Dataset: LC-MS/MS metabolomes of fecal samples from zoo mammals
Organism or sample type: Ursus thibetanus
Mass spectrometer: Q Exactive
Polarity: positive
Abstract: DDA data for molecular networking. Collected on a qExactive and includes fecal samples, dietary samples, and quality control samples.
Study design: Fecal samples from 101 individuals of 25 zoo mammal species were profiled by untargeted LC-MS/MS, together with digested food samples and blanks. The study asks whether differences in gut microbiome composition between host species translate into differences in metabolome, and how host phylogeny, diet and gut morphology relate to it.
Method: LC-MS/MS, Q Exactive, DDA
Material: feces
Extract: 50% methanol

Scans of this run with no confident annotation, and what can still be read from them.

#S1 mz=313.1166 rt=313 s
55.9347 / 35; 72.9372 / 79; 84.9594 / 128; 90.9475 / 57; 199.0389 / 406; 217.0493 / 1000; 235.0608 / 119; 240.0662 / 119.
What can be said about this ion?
Tentative formulas, best first: C17H17N2O4+ (48% of fragment height). Top candidate: [M+H]+ of C17H16N2O4. Under C17H17N2O4+: peaks explained: 240.0662 C14H10NO3+, 217.0493 C12H9O4+, 199.0389 C12H7O3+.

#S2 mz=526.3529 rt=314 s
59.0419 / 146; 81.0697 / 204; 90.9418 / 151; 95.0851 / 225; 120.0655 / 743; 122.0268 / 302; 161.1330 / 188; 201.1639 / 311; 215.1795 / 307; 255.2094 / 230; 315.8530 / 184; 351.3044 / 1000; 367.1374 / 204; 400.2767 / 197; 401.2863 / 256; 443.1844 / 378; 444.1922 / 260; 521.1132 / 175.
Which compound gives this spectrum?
Ion C29H52NO5S+, likely [M+H]+ of C29H51NO5S; structure open. This scan alone may not settle the call.
Peaks:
m/z 401.2863 C26H41OS+ (C3H11NO4 lost)
m/z 351.3044 C26H39+ (C3H13NO5S lost)
m/z 215.1795 C16H23+
m/z 201.1639 C15H21+
m/z 161.1330 C12H17+
m/z 122.0268 C3H8NO2S+
m/z 120.0655 C4H10NO3+
m/z 95.0851 C7H11+
m/z 81.0697 C6H9+

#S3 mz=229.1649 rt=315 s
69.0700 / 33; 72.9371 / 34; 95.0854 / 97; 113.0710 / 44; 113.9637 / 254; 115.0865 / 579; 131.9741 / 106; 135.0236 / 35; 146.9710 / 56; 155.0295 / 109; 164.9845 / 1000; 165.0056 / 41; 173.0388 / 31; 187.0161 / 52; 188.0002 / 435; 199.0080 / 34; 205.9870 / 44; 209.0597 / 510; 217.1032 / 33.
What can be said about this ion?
Ion formula C10H21N4O2+; adduct and structure open. This scan alone may not settle the call. Much of the strong signal is not assigned to this ion.

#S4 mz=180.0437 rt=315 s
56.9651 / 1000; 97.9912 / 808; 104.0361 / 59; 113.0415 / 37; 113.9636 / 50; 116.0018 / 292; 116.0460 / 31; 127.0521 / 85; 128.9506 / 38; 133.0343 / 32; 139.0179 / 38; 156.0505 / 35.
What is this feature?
Reads as calcium adduct ion (CaC6H10N3O+).

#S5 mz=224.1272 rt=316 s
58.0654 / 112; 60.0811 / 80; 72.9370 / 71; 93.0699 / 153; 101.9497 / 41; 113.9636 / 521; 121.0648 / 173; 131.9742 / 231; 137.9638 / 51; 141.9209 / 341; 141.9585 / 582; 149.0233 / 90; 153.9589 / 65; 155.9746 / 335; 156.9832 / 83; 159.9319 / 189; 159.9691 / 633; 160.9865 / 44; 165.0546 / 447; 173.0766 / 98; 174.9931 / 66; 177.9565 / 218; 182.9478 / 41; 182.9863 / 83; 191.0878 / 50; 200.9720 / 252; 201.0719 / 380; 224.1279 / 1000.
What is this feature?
Ion formula probably C12H18NO3+. The call may need more than this one scan. Much of the strong signal is not assigned to this ion.

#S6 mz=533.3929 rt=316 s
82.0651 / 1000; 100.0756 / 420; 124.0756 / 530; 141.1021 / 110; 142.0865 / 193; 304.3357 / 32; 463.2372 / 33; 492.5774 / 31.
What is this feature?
Ion formula probably C31H53N2O5+. This ion alone may not settle the call.
Peaks:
m/z 142.0865 C7H12NO2+
m/z 141.1021 C7H13N2O+
m/z 124.0756 C7H10NO+
m/z 100.0756 C5H10NO+
m/z 82.0651 C5H8N+

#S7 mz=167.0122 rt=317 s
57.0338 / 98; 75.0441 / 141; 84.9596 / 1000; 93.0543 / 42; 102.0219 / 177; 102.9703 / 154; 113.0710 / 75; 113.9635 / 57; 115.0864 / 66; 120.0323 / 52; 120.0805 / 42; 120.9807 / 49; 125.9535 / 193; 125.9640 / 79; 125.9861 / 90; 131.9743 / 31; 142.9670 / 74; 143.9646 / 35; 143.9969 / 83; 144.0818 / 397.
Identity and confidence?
Reads as calcium adduct ion (CaC5H7N2O2+).

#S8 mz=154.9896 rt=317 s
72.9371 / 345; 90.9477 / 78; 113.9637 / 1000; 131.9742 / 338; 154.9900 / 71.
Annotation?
Likely inorganic or metal-containing ion.

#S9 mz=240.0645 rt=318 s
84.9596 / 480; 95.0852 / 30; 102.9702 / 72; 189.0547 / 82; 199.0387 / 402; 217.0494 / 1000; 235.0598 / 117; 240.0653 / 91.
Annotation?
Reads as calcium adduct ion (CaC8H14N3O3+).

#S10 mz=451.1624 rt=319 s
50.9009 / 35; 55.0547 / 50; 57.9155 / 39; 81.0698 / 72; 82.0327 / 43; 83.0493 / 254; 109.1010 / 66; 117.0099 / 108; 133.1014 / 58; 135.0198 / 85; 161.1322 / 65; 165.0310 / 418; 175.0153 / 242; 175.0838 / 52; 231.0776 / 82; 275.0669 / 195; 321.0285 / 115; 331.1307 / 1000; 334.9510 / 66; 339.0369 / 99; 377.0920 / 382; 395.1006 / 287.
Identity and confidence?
Precursor loses C4H8 to 395.1006. Low-mass fragments fit 161.1322 C12H17+, 133.1014 C10H13+, 109.1010 C8H13+, 83.0493 C5H7O+, 81.0698 C6H9+.

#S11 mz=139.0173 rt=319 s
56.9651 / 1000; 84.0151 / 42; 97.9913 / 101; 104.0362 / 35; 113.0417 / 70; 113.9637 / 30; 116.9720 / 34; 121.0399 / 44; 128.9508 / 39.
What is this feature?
Reads as calcium adduct ion (CaC4H7N2O+).

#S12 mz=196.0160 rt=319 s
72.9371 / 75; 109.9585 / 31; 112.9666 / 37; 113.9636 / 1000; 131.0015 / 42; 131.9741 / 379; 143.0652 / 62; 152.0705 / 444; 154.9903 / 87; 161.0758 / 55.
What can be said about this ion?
Reads as iron adduct ion (FeC6H10N3O+).

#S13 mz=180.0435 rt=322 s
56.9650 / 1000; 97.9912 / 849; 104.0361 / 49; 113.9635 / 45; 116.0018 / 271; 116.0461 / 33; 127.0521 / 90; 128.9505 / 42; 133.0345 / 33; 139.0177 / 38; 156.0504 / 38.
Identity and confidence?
Reads as calcium adduct ion (CaC6H10N3O+).

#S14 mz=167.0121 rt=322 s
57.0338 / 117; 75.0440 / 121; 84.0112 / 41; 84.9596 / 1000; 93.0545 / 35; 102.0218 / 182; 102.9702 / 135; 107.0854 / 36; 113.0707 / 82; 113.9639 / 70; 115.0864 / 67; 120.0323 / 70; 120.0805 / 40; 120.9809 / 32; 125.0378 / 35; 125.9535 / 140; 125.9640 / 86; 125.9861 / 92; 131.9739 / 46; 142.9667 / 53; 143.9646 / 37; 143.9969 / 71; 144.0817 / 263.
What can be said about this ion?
Reads as calcium adduct ion (CaC5H7N2O2+).

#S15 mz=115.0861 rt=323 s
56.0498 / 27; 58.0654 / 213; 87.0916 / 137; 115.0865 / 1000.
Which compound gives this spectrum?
Tentatively 1,3-Dimethyl-2-imidazolidinone, CN1CCN(C)C1=O (C5H10N2O, [M+H]+).
Peaks:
m/z 115.0865 precursor
m/z 87.0916 C4H11N2+ (CO lost)
m/z 58.0654 C3H8N+ (C2H3NO lost)
m/z 56.0498 C3H6N+ (C2H5NO lost)
Candidates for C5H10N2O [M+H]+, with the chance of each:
1,3-Dimethyl-2-imidazolidinone, CN1CCN(C)C1=O, p=68%
1-methylpiperazin-2-one, CN1CCNCC1=O, p=7%
not listed, p=25%

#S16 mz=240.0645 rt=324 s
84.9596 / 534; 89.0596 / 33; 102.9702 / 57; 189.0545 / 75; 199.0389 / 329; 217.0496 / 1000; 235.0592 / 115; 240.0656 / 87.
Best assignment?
Reads as calcium adduct ion (CaC8H14N3O3+).

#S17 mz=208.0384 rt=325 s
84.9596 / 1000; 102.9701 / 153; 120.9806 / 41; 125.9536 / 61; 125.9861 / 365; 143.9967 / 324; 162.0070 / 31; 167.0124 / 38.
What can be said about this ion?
Reads as calcium adduct ion (CaC7H10N3O2+).

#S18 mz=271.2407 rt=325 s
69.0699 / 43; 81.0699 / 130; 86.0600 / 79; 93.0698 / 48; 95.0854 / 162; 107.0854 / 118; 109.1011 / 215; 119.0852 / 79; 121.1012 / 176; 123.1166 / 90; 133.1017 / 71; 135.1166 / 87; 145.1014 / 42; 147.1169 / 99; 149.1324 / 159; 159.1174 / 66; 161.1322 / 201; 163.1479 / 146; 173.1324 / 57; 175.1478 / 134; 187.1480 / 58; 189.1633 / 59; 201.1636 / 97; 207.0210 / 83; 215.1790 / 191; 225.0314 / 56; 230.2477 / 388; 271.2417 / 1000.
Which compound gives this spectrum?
Ion formula C20H31+; adduct and structure open.
Peaks:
m/z 271.2417 precursor
m/z 215.1790 C16H23+ (C4H8 lost)
m/z 201.1636 C15H21+ (C5H10 lost)
m/z 189.1633 C14H21+ (C6H10 lost)
m/z 187.1480 C14H19+ (C6H12 lost)
m/z 175.1478 C13H19+ (C7H12 lost)
m/z 173.1324 C13H17+ (C7H14 lost)
m/z 163.1479 C12H19+ (C8H12 lost)
m/z 161.1322 C12H17+ (C8H14 lost)
m/z 159.1174 C12H15+ (C8H16 lost)
m/z 149.1324 C11H17+ (C9H14 lost)
m/z 147.1169 C11H15+ (C9H16 lost)
m/z 145.1014 C11H13+ (C9H18 lost)
m/z 135.1166 C10H15+ (C10H16 lost)
m/z 133.1017 C10H13+ (C10H18 lost)
m/z 123.1166 C9H15+ (C11H16 lost)
m/z 121.1012 C9H13+ (C11H18 lost)
m/z 119.0852 C9H11+ (C11H20 lost)
m/z 109.1011 C8H13+ (C12H18 lost)
m/z 107.0854 C8H11+ (C12H20 lost)
m/z 95.0854 C7H11+ (C13H20 lost)
m/z 93.0698 C7H9+ (C13H22 lost)
m/z 81.0699 C6H9+ (C14H22 lost)
m/z 69.0699 C5H9+

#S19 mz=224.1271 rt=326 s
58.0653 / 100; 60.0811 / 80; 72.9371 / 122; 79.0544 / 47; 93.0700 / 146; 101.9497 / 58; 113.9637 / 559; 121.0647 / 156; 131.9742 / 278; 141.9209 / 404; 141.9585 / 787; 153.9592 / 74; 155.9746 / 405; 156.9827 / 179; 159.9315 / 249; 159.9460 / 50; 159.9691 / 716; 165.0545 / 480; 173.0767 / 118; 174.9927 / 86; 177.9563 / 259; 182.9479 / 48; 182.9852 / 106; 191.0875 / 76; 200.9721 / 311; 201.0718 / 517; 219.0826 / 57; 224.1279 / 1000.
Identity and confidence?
Ion formula probably C12H18NO3+. The call may need more than this one scan. Much of the strong signal is not assigned to this ion.
